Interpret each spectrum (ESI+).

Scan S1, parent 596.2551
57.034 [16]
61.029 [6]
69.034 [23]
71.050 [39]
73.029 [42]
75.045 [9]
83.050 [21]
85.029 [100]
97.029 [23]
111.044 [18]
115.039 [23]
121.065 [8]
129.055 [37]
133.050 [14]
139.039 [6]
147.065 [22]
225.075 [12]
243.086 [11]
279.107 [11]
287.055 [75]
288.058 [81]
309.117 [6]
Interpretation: Likely formula C25H38O15 ([M+NH4]+, ion C25H42NO15+). (p = 0.87). Collision energy 27.5.
Assigned peaks: 57.034 C3H5O+ | 61.029 C2H5O2+ | 69.034 C4H5O+ | 71.050 C4H7O+ | 73.029 C3H5O2+ | 75.045 C3H7O2+ | 83.050 C5H7O+ | 85.029 C4H5O2+ | 97.029 C5H5O2+ | 111.044 C6H7O2+ | 115.039 C5H7O3+ | 121.065 C8H9O+ | 129.055 C6H9O3+ | 133.050 C5H9O4+ | 139.039 C7H7O3+ | 147.065 C6H11O4+ | 225.075 C11H13O5+ | 243.086 C11H15O6+ | 279.107 C11H19O8+ | 287.055 C15H11O6+ | 309.117 C12H21O9+
Possible structures for C25H38O15 [M+NH4]+ (probability): CC1OC(OCC2OC(OCCc3ccc(O)cc3)C(O)C(O)C2O)C(O)C(OC2OCC(O)C(O)C2O)C1O: 0.05 | CC1OC(OC2C(OC3C(CO)OC(OCc4ccccc4)C(O)C3O)OC(CO)C(O)C2O)C(O)C(O)C1O: 0.04 | COc1ccc(OC2OC(CO)C(OC3OC(C)C(O)C(O)C3O)C(O)C2OC2OC(C)C(O)C(O)C2O)cc1: 0.03 | something else: 0.88

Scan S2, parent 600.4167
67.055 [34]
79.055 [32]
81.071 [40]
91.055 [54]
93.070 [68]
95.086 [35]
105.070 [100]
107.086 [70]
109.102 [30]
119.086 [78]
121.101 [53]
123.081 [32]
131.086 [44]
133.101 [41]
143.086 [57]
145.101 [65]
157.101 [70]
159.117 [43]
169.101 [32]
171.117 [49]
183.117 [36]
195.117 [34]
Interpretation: By mass alone: 171.117 C13H15+, 169.101 C13H13+, 159.117 C12H15+, 157.101 C12H13+, 145.101 C11H13+, 143.086 C11H11+, 133.101 C10H13+, 131.086 C10H11+, 123.081 C8H11O+, 121.101 C9H13+, 119.086 C9H11+, 109.102 C8H13+, 107.086 C8H11+, 105.070 C8H9+, 95.086 C7H11+, 93.070 C7H9+, 91.055 C7H7+, 81.071 C6H9+, 79.055 C6H7+. Possible markers: 91.055 (benzyl or tropylium). Formula: undetermined. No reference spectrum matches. Collision energy 27.5.

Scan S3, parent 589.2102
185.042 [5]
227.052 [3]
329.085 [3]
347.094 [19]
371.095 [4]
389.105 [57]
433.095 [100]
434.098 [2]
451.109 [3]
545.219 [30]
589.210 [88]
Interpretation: Formula: undetermined. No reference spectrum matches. Collision energy 27.5.

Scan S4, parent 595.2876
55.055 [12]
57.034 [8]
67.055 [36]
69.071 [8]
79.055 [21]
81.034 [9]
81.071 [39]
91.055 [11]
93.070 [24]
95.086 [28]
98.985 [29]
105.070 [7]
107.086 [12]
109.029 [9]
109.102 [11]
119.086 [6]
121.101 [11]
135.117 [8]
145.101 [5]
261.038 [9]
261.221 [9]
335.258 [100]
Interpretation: Likely the lipid LPI 18:3 (C27H47O12P, [M+H]+). (p = 0.70). Collision energy 27.5.
Assigned peaks: 55.055 C4H7+ | 57.034 C3H5O+ | 67.055 C5H7+ | 69.071 C5H9+ | 79.055 C6H7+ | 81.034 C5H5O+ | 81.071 C6H9+ | 91.055 C7H7+ | 93.070 C7H9+ | 95.086 C7H11+ | 98.985 H4O4P+ | 105.070 C8H9+ | 107.086 C8H11+ | 109.029 C6H5O2+ | 109.102 C8H13+ | 119.086 C9H11+ | 121.101 C9H13+ | 135.117 C10H15+ | 145.101 C11H13+ | 261.038 C6H14O9P+ | 261.221 C18H29O+ | 335.258 C21H35O3+

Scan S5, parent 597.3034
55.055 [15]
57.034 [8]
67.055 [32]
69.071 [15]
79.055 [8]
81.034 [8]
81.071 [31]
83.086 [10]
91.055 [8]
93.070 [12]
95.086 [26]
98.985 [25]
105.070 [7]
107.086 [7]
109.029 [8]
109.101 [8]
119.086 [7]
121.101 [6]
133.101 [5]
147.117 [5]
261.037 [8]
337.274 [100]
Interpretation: Tentatively the lipid LPI 18:2 (C27H49O12P, [M+H]+). (p = 0.59). Collision energy 27.5.
Assigned peaks: 55.055 C4H7+ | 57.034 C3H5O+ | 67.055 C5H7+ | 69.071 C5H9+ | 79.055 C6H7+ | 81.034 C5H5O+ | 81.071 C6H9+ | 83.086 C6H11+ | 91.055 C7H7+ | 93.070 C7H9+ | 95.086 C7H11+ | 98.985 H4O4P+ | 105.070 C8H9+ | 107.086 C8H11+ | 109.029 C6H5O2+ | 109.101 C8H13+ | 119.086 C9H11+ | 121.101 C9H13+ | 133.101 C10H13+ | 147.117 C11H15+ | 261.037 C6H14O9P+ | 337.274 C21H37O3+

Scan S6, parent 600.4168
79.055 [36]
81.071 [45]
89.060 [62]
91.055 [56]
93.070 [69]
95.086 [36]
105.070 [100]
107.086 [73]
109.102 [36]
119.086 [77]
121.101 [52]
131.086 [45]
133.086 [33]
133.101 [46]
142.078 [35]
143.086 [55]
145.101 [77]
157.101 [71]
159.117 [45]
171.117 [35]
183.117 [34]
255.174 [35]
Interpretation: By mass alone: 171.117 C13H15+, 159.117 C12H15+, 157.101 C12H13+, 145.101 C11H13+, 143.086 C11H11+, 133.101 C10H13+, 133.086 C6H13O3+, 131.086 C10H11+, 121.101 C9H13+, 119.086 C9H11+, 109.102 C8H13+, 107.086 C8H11+, 105.070 C8H9+, 95.086 C7H11+, 93.070 C7H9+, 91.055 C7H7+, 89.060 C4H9O2+, 81.071 C6H9+, 79.055 C6H7+. Possible markers: 133.086 (polyethylene glycol unit), 91.055 (benzyl or tropylium), 89.060 (polyethylene glycol unit). Formula: undetermined. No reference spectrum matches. Collision energy 27.5.

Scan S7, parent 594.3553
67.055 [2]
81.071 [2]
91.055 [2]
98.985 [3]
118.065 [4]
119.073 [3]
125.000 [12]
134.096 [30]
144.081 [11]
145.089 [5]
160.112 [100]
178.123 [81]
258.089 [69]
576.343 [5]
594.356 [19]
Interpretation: By mass alone: 160.112 C11H14N+, 144.081 C10H10N+, 134.096 C9H12N+. Formula: undetermined. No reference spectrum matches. Collision energy 27.5.

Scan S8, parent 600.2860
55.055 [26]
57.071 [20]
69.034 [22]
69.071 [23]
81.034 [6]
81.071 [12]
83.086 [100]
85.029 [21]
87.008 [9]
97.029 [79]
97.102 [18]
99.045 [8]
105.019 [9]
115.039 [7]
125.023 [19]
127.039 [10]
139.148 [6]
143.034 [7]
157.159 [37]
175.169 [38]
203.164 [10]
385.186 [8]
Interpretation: Ion formula probably C25H46NO15+. (p = 0.60). Collision energy 27.5.
Assigned peaks: 55.055 C4H7+ | 57.071 C4H9+ | 69.034 C4H5O+ | 69.071 C5H9+ | 81.034 C5H5O+ | 81.071 C6H9+ | 83.086 C6H11+ | 85.029 C4H5O2+ | 87.008 C3H3O3+ | 97.029 C5H5O2+ | 97.102 C7H13+ | 99.045 C5H7O2+ | 105.019 C3H5O4+ | 115.039 C5H7O3+ | 125.023 C6H5O3+ | 127.039 C6H7O3+ | 139.148 C10H19+ | 143.034 C6H7O4+ | 157.159 C10H21O+ | 175.169 C10H23O2+ | 203.164 C11H23O3+

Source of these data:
Organism listed for the study: Leonurus japonicus
Instrument: Q Exactive
Study: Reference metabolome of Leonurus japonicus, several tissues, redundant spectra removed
